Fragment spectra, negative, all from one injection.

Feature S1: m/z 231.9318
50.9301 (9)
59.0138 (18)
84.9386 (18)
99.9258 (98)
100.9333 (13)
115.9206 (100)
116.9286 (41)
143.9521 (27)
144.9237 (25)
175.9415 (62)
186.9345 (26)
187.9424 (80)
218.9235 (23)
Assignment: Likely inorganic or metal-containing ion. (p = 0.80). RT = 693 s Energy setting: 30.

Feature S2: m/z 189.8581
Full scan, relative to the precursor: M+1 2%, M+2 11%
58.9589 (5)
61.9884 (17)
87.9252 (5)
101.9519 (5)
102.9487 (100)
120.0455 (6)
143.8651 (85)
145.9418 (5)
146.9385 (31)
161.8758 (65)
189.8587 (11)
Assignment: Likely inorganic or metal-containing ion. (p = 0.80). RT = 694 s Energy setting: 30.

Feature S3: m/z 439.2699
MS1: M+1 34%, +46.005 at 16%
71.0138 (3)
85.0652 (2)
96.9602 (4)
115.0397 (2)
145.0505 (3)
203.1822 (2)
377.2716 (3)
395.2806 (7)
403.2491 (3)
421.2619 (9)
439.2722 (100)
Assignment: Likely formula C24H40O7 ([M-H]-, ion C24H39O7-). (p = 0.79). RT = 696 s Energy setting: 30.
Chance of each structure for C24H40O7 [M-H]-: CC(CCC(=O)O)C1CCC2C3C(O)CC4CC(O)CC(OO)C4(C)C3CC(O)C12C: 0.12; CC(CCC(=O)O)C1CCC2C3C(O)C(O)C4CC(O)(O)CCC4(C)C3CC(O)C12C: 0.06; none of these: 0.82
Fragment ions: 71.0138 C3H3O2-; 85.0652 C5H9O-; 115.0397 C5H7O3-; 145.0505 C6H9O4-; 395.2806 C23H39O5- (CO2 lost); 403.2491 C24H35O5- (2 H2O lost); 439.2722 precursor

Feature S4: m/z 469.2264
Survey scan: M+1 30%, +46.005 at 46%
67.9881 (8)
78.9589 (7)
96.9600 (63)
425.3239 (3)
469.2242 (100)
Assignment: Likely formula C24H38O7S ([M-H]-, ion C24H37O7S-). A better scan would help confirm this. (p = 0.73). RT = 702 s Energy setting: 30.
Fragment ions: 96.9600 HO4S-; 469.2242 precursor

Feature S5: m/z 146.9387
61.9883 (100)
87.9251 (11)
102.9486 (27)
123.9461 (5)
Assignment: Likely inorganic or metal-containing ion. (p = 0.80) The spectrum may be mixed. RT = 703 s Energy setting: 30.

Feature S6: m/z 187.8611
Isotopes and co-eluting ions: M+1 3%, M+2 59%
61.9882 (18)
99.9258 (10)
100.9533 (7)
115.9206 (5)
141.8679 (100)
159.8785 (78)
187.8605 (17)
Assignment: Likely inorganic or metal-containing ion. (p = 0.80). RT = 703 s Energy setting: 30.

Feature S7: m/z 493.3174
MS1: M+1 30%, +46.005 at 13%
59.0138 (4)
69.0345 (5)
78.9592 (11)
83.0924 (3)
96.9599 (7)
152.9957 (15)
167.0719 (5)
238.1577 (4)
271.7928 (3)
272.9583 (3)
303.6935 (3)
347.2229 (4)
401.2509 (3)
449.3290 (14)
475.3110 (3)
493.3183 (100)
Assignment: Tentative composition C28H45O7-. RT = 704 s Energy setting: 30.

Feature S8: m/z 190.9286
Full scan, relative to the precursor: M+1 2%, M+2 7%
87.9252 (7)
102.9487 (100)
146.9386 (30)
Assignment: Likely inorganic or metal-containing ion. (p = 0.80). RT = 706 s Energy setting: 30.

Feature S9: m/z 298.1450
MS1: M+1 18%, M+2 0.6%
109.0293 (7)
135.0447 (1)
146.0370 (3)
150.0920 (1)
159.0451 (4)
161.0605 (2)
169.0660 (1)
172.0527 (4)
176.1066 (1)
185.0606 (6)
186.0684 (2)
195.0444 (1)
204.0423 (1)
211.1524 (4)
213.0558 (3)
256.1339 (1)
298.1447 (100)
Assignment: Tentatively O=C(C=CC=CC=Cc1ccc(O)c(O)c1)N1CCCCC1 (C18H21NO3, [M-H]-). (p = 0.52). RT = 707 s Energy setting: 30.
Chance of each structure for C18H21NO3 [M-H]-: O=C(C=CC=CC=Cc1ccc(O)c(O)c1)N1CCCCC1: 0.52; none of these: 0.48
Fragment ions: 109.0293 C6H5O2-; 135.0447 C8H7O2-; 146.0370 C9H6O2-•; 150.0920 C9H12NO-; 159.0451 C10H7O2-; 161.0605 C10H9O2-; 169.0660 C12H9O-; 172.0527 C11H8O2-•; 185.0606 C12H9O2-; 186.0684 C12H10O2-•; 195.0444 C13H7O2-; 213.0558 C13H9O3- (C5H11N lost); 256.1339 C16H18NO2- (C2H2O lost); 298.1447 precursor

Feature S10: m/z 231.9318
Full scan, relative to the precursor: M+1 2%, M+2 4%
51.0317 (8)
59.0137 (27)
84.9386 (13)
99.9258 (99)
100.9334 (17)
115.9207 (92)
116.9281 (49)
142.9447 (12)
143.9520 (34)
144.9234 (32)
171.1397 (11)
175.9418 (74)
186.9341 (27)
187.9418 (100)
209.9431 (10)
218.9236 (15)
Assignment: Likely inorganic or metal-containing ion. (p = 0.80). RT = 709 s Energy setting: 30.

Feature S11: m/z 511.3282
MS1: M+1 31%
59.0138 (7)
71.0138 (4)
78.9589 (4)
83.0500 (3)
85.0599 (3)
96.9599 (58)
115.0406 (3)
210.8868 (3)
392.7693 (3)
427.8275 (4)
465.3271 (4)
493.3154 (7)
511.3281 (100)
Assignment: Tentative composition C28H47O8-. A better scan would help confirm this. RT = 711 s Energy setting: 30.

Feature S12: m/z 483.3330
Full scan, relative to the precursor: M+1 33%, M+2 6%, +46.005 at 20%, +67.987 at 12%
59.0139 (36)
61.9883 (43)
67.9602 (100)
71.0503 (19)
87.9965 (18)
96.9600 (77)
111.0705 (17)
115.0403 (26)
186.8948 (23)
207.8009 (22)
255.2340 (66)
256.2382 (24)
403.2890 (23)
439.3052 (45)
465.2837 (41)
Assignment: Tentative composition C27H47O7-. A better scan would help confirm this. RT = 711 s Energy setting: 30.

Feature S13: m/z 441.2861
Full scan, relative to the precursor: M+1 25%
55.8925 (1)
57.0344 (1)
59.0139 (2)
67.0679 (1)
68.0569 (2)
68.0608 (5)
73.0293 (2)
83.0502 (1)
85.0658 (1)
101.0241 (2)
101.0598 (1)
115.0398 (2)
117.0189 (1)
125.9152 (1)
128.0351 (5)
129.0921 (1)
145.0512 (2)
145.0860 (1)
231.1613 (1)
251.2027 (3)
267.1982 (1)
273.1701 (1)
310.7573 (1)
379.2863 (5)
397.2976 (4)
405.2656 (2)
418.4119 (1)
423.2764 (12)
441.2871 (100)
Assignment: Likely formula C24H42O7 ([M-H]-, ion C24H41O7-). (p = 0.82). RT = 712 s Energy setting: 30.
Fragment ions: 57.0344 C3H5O-; 59.0139 C2H3O2-; 73.0293 C3H5O2-; 83.0502 C5H7O-; 85.0658 C5H9O-; 101.0241 C4H5O3-; 101.0598 C5H9O2-; 115.0398 C5H7O3-; 117.0189 C4H5O4-; 129.0921 C7H13O2-; 145.0512 C6H9O4-; 145.0860 C7H13O3-; 273.1701 C14H25O5-; 379.2863 C23H39O4- (CH2O3 lost); 405.2656 C24H37O5- (2 H2O lost); 423.2764 C24H39O6- (H2O lost); 441.2871 precursor

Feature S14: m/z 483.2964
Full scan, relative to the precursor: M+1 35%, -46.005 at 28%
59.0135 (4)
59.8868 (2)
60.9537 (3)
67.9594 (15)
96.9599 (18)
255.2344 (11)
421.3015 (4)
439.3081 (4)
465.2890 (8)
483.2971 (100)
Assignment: Tentative composition C26H43O8-. A better scan would help confirm this. RT = 715 s Energy setting: 30.

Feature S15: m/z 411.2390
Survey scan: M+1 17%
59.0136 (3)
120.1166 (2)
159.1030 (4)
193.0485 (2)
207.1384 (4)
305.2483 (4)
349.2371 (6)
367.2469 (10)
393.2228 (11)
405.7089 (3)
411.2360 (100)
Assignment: No formula scored well. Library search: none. RT = 716 s Energy setting: 30.

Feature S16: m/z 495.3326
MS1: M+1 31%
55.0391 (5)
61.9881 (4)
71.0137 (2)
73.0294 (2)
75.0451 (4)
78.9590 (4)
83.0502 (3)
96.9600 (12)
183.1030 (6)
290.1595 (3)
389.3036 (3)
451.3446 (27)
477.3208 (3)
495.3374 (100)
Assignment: Precursor loses H2O to 477.3208. No formula scored well. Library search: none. RT = 720 s Energy setting: 30.

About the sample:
Acquired on: Thermo Scientific Q Exactive Plus
